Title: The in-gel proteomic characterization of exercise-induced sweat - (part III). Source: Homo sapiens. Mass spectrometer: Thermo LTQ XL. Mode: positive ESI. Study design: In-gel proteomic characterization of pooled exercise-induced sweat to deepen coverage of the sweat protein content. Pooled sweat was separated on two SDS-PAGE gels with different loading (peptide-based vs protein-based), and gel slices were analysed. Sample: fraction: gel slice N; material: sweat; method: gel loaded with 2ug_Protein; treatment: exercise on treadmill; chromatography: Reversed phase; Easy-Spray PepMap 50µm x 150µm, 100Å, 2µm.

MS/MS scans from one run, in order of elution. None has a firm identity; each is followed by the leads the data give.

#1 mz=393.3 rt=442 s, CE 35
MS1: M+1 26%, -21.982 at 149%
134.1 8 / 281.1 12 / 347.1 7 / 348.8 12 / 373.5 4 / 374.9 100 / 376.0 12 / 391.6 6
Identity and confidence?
Tentative composition C22H42NaO4+. This spectrum alone may not be enough to confirm it.

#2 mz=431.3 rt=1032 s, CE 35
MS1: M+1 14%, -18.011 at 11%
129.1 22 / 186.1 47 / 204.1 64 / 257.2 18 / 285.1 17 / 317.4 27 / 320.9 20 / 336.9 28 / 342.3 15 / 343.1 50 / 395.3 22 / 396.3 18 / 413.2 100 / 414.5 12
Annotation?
Tentative composition C18H35N6O6+. This spectrum alone may not be enough to confirm it.

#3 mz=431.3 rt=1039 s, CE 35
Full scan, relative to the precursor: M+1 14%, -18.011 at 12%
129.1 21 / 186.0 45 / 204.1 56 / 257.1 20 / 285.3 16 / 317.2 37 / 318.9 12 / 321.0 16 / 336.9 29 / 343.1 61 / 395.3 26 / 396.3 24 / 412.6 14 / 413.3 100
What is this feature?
Tentative composition C18H35N6O6+. This spectrum alone may not be enough to confirm it.
